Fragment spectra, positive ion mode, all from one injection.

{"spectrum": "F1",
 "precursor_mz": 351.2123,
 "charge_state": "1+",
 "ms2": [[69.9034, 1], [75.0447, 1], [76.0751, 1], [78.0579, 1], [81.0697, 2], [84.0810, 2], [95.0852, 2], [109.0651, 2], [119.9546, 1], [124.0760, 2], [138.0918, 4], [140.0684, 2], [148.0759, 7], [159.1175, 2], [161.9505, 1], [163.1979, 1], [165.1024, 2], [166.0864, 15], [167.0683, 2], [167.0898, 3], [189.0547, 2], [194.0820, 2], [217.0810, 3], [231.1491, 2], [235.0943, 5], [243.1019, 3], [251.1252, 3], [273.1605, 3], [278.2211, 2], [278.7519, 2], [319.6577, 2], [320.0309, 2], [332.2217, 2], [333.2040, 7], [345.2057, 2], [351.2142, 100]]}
Small ions: 138.0918 C8H12NO+, 124.0760 C7H10NO+, 109.0651 C7H9O+, 95.0852 C7H11+, 84.0810 C5H10N+, 81.0697 C6H9+. Eluted at 194 s.

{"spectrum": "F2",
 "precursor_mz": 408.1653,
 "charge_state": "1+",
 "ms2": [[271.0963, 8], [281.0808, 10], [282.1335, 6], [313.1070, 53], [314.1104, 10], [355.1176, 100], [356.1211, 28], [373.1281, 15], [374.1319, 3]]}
Tentatively COc1cc(CCC(=O)O)cc(-c2cc(CCC(=O)O)cc(OC)c2O)c1O (C20H22O8, [M+NH4]+). Eluted at 197 s.
Assigned peaks: 373.1281: C20H21O7+ (H2O + NH3 lost) | 355.1176: C20H19O6+ (2 H2O + NH3 lost) | 313.1070: C18H17O5+ (C2H9NO3 lost) | 282.1335: C14H20NO5+ (C6H6O3 lost) | 281.0808: C17H13O4+ (C3H13NO4 lost) | 271.0963: C16H15O4+ (C4H11NO4 lost)
Chance of each structure for C20H22O8 [M+NH4]+: 0.64 COc1cc(CCC(=O)O)cc(-c2cc(CCC(=O)O)cc(OC)c2O)c1O | 0.36 other

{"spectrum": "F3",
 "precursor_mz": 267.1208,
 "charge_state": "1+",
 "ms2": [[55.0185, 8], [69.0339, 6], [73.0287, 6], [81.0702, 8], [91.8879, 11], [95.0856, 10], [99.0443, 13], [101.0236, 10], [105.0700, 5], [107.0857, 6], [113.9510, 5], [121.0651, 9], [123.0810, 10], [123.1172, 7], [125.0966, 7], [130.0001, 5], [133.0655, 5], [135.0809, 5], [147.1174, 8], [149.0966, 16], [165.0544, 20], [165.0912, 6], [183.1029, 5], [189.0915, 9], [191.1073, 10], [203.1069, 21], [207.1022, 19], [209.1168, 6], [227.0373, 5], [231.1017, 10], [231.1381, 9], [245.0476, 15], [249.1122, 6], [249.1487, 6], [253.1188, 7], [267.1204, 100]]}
Likely formula C12H20O5 ([M+Na]+, ion C12H20NaO5+). This scan alone may not settle the call. Eluted at 198 s.
Assigned peaks: 267.1204: C12H20NaO5+ (precursor) | 209.1168: C12H17O3+ (H3NaO2 lost) | 207.1022: C12H15O3+ (H5NaO2 lost) | 191.1073: C12H15O2+ (H5NaO3 lost) | 189.0915: C12H13O2+ (H7NaO3 lost) | 165.0912: C10H13O2+ (C2H7NaO3 lost) | 165.0544: C9H9O3+ (C3H11NaO2 lost) | 149.0966: C10H13O+ (C2H7NaO4 lost) | 147.1174: C11H15+ (CH5NaO5 lost) | 135.0809: C9H11O+ (C3H9NaO4 lost) | 133.0655: C9H9O+ (C3H11NaO4 lost) | 125.0966: C8H13O+ (C4H7NaO4 lost) | 123.1172: C9H15+ (C3H5NaO5 lost) | 123.0810: C8H11O+ (C4H9NaO4 lost) | 121.0651: C8H9O+ (C4H11NaO4 lost) | 107.0857: C8H11+ (C4H9NaO5 lost) | 105.0700: C8H9+ (C4H11NaO5 lost) | 101.0236: C4H5O3+ (C8H15NaO2 lost) | 99.0443: C5H7O2+ (C7H13NaO3 lost) | 95.0856: C7H11+ (C5H9NaO5 lost) | 81.0702: C6H9+ (C6H11NaO5 lost) | 73.0287: C3H5O2+ (C9H15NaO3 lost) | 69.0339: C4H5O+ (C8H15NaO4 lost) | 55.0185: C3H3O+

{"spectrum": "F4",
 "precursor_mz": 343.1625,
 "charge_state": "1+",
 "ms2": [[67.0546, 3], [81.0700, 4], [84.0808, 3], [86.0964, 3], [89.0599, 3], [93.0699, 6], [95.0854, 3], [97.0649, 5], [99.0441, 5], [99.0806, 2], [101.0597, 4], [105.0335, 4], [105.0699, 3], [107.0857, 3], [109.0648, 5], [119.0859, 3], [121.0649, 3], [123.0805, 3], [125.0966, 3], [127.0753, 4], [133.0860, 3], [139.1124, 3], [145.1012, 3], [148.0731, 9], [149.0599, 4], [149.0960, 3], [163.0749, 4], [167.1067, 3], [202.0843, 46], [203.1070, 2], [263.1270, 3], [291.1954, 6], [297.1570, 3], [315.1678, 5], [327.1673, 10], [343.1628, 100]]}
Likely formula C17H24N2O4 ([M+Na]+, ion C17H24N2NaO4+). This scan alone may not settle the call. Eluted at 199 s.
Assigned peaks: 343.1628: C17H24N2NaO4+ (precursor) | 315.1678: C16H24N2NaO3+ (CO lost) | 297.1570: C16H22N2NaO2+ (CH2O2 lost) | 203.1070: C13H15O2+ (C4H9N2NaO2 lost) | 202.0843: C10H13NNaO2+ (C7H11NO2 lost) | 167.1067: C10H15O2+ (C7H9N2NaO2 lost) | 163.0749: C10H11O2+ (C7H13N2NaO2 lost) | 149.0960: C10H13O+ (C7H11N2NaO3 lost) | 149.0599: C9H9O2+ (C8H15N2NaO2 lost) | 148.0731: C7H11NNaO+ (C10H13NO3 lost) | 145.1012: C11H13+ (C6H11N2NaO4 lost) | 139.1124: C9H15O+ | 127.0753: C7H11O2+ | 125.0966: C8H13O+ | 123.0805: C8H11O+ | 121.0649: C8H9O+ | 119.0859: C9H11+ | 109.0648: C7H9O+ | 107.0857: C8H11+ | 105.0699: C8H9+ | 105.0335: C7H5O+ | 101.0597: C5H9O2+ | 99.0806: C6H11O+ | 99.0441: C5H7O2+ | 97.0649: C6H9O+ | 95.0854: C7H11+ | 93.0699: C7H9+ | 86.0964: C5H12N+ | 84.0808: C5H10N+ | 81.0700: C6H9+ | 67.0546: C5H7+
Chance of each structure for C17H24N2O4 [M+Na]+: 0.22 COC(=O)C(Cc1ccccc1)NC(=O)C(CC(C)C)NC=O | 0.03 5-formamido-6-oxo-6-(4-phenylbutylamino)hexanoic acid, O=CNC(CCCC(=O)O)C(=O)NCCCCc1ccccc1 | 0.75 other

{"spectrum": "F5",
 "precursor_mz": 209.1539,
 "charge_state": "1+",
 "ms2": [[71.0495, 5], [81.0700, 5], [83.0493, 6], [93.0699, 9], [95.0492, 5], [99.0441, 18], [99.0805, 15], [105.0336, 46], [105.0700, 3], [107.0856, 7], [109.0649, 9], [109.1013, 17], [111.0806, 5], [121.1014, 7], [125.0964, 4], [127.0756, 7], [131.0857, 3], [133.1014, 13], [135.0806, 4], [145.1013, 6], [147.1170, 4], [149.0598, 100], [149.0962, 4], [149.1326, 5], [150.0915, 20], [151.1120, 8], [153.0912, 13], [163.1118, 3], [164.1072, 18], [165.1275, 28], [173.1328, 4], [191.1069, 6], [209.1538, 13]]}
Likely formula C13H20O2 ([M+H]+, ion C13H21O2+). Eluted at 200 s.
Assigned peaks: 209.1538: C13H21O2+ (precursor) | 165.1275: C11H17O+ (C2H4O lost) | 153.0912: C9H13O2+ (C4H8 lost) | 151.1120: C10H15O+ (C3H6O lost) | 149.1326: C11H17+ (C2H4O2 lost) | 149.0962: C10H13O+ (C3H8O lost) | 145.1013: C11H13+ (C2H8O2 lost) | 135.0806: C9H11O+ (C4H10O lost) | 133.1014: C10H13+ (C3H8O2 lost) | 127.0756: C7H11O2+ (C6H10 lost) | 125.0964: C8H13O+ (C5H8O lost) | 121.1014: C9H13+ (C4H8O2 lost) | 111.0806: C7H11O+ (C6H10O lost) | 109.1013: C8H13+ (C5H8O2 lost) | 109.0649: C7H9O+ (C6H12O lost) | 107.0856: C8H11+ (C5H10O2 lost) | 105.0336: C7H5O+ (C6H16O lost) | 99.0805: C6H11O+ (C7H10O lost) | 99.0441: C5H7O2+ (C8H14 lost) | 95.0492: C6H7O+ (C7H14O lost) | 93.0699: C7H9+ (C6H12O2 lost) | 83.0493: C5H7O+ (C8H14O lost) | 81.0700: C6H9+ (C7H12O2 lost) | 71.0495: C4H7O+ (C9H14O lost)

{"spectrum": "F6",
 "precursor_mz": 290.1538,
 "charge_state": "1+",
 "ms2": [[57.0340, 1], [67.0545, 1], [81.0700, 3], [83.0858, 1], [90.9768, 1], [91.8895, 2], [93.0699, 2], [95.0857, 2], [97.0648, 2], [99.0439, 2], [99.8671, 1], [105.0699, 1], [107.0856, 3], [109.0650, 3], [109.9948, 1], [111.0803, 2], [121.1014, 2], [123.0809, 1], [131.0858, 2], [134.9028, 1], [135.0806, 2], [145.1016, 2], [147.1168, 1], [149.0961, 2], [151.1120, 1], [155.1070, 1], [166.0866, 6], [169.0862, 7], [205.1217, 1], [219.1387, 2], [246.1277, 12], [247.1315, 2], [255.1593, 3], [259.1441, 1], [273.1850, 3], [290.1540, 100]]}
Small ions: 169.0862 C9H13O3+, 155.1070 C9H15O2+, 151.1120 C10H15O+, 145.1016 C11H13+, 131.0858 C10H11+, 123.0809 C8H11O+, 121.1014 C9H13+, 111.0803 C7H11O+, 109.0650 C7H9O+, 107.0856 C8H11+, 105.0699 C8H9+, 99.0439 C5H7O2+, 97.0648 C6H9O+, 95.0857 C7H11+, 93.0699 C7H9+, 83.0858 C6H11+, 81.0700 C6H9+, 67.0545 C5H7+, 57.0340 C3H5O+. Eluted at 201 s.

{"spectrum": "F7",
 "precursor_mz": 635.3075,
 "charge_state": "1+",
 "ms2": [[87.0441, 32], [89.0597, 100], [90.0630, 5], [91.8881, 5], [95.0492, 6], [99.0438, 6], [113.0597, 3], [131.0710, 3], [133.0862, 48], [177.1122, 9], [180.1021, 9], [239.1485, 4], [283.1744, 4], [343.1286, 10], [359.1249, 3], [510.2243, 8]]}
Likely formula C34H42N4O8 ([M+H]+, ion C34H43N4O8+). This scan alone may not settle the call. Eluted at 202 s.
Assigned peaks: 510.2243: C27H32N3O7+ (C7H11NO lost) | 343.1286: C18H19N2O5+ | 180.1021: C10H14NO2+ | 99.0438: C5H7O2+ | 95.0492: C6H7O+ | 87.0441: C4H7O2+

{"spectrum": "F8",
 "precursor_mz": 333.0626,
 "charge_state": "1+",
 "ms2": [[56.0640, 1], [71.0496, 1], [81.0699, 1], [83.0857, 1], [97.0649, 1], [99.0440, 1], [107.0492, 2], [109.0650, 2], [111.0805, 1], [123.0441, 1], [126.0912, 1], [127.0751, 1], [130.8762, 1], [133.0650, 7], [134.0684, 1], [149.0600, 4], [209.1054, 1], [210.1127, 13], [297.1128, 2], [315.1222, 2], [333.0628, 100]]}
The ion is C12H14N4NaO4S+. Another ion of the same compound would help confirm this. Eluted at 202 s.
Assigned peaks: 333.0628: C12H14N4NaO4S+ (precursor) | 149.0600: C9H9O2+ (C3H5N4NaO2S lost) | 133.0650: C9H9O+ (C3H5N4NaO3S lost) | 127.0751: C7H11O2+ | 126.0912: C7H12NO+ | 123.0441: C7H7O2+ | 111.0805: C7H11O+ | 109.0650: C7H9O+ | 107.0492: C7H7O+ | 99.0440: C5H7O2+ | 97.0649: C6H9O+ | 83.0857: C6H11+ | 81.0699: C6H9+ | 71.0496: C4H7O+
